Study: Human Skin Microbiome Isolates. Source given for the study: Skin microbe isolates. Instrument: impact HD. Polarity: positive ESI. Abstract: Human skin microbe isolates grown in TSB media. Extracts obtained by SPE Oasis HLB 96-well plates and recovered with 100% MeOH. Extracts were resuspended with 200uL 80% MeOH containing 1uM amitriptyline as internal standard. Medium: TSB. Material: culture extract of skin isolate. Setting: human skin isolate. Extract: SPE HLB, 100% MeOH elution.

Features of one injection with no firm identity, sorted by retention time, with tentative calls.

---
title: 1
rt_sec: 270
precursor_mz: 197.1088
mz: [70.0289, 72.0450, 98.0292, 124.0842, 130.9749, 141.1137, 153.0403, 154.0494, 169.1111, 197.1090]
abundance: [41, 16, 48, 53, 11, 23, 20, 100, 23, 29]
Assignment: No formula scored well. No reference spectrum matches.

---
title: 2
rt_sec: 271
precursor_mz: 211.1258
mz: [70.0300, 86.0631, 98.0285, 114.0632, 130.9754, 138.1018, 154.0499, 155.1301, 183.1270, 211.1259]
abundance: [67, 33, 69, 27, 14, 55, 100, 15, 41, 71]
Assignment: No formula scored well. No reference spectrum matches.

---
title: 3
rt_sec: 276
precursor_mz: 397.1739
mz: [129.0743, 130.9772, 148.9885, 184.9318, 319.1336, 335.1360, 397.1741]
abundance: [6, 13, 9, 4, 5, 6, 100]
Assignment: Best ion formula, uncertain: C20H26N2NaO5+. A better scan would help confirm this.

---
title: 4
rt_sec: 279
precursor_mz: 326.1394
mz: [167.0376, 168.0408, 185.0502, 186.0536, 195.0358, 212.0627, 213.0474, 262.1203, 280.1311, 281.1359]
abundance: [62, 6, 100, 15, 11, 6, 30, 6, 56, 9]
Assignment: Best ion formula, uncertain: C19H20NO4+. Some main peaks are unassigned, so the spectrum may be mixed.

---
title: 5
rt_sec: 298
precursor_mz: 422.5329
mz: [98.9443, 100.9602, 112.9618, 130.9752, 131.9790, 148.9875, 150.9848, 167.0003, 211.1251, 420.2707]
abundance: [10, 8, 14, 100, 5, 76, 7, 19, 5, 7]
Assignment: Likely inorganic or metal-containing ion. Estimated probability 0.80.

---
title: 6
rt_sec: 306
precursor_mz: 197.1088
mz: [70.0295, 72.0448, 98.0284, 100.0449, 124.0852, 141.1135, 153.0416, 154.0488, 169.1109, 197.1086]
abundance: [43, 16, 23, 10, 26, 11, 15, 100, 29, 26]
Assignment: No formula scored well. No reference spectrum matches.

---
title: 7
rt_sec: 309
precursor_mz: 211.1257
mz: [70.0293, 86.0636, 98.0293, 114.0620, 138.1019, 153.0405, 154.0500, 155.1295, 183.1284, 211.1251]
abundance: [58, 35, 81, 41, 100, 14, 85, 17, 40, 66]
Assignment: No formula scored well. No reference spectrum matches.

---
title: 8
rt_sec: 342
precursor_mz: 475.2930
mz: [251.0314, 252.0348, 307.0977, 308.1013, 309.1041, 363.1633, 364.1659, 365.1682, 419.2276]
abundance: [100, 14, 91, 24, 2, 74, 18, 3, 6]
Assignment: Best ion formula, uncertain: C26H35N8O+. This ion alone may not settle the call. Some main peaks are unassigned, so the spectrum may be mixed.

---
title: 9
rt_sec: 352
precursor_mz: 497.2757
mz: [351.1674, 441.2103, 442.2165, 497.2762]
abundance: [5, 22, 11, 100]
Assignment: Best ion formula, uncertain: C27H37N4O5+. A better scan would help confirm this.

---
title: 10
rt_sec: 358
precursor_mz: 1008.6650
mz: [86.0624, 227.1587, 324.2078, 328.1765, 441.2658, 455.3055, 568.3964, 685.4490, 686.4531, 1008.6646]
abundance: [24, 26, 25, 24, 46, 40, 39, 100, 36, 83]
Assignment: No formula scored well. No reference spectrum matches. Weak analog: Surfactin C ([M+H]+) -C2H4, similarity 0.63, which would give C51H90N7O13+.

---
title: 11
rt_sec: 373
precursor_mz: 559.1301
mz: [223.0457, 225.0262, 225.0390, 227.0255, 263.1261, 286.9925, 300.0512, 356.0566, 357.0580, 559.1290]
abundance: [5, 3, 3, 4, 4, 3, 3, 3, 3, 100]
annotation: [null, null, "C9H6N4NaO2+", null, null, null, null, null, null, "C26H25ClN6NaO3S+ (precursor)"]
Assignment: Best ion formula, uncertain: C26H25ClN6NaO3S+. A better scan would help confirm this. Estimated probability 0.69.
Ranked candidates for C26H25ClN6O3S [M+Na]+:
- N#CCCN(C1CCCC1)S(=O)(=O)c1ccc(Nc2ncc3c(n2)-c2ccc(Cl)cc2NC(=O)C3)cc1: 8%
- [C-]#[N+]CCN(C1CCCC1)S(=O)(=O)c1ccc(Nc2ncc3c(n2)-c2ccc(Cl)cc2NC(=O)C3)cc1: 3%
- none of these: 89%

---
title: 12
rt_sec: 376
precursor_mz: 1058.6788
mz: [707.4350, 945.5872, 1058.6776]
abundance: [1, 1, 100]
annotation: [null, "C47H82N6NaO12+", "C53H93N7NaO13+ (precursor)"]
Assignment: Best ion formula, uncertain: C53H93N7NaO13+. A better scan would help confirm this. Estimated probability 0.68.
Ranked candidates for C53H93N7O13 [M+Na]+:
- Surfactin C, CC(C)CCCCCCCCCC1CC(O)=NC(CCC(=O)O)C(O)=NC(CC(C)C)C(O)=NC(CC(C)C)C(O)=NC(C(C)C)C(O)=NC(CC(=O)O)C(O)=NC(CC(C)C)C(O)=NC(CC(C)C)C(=O)O1: 11%
- none of these: 89%

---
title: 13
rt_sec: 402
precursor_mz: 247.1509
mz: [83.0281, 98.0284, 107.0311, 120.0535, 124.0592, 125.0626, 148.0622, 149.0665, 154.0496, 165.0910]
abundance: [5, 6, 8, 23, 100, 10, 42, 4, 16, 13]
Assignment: No formula scored well. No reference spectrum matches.

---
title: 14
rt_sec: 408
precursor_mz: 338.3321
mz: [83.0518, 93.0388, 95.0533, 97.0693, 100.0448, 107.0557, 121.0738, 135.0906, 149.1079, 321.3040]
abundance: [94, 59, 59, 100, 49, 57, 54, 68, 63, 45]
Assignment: Mass differences fit NH3 to 321.3040. No formula scored well. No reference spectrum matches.

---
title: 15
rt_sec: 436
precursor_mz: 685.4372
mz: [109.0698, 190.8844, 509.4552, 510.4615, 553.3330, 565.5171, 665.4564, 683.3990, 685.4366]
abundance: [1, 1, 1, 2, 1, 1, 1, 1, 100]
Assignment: Best ion formula, uncertain: C37H67O7P2+. A better scan would help confirm this.
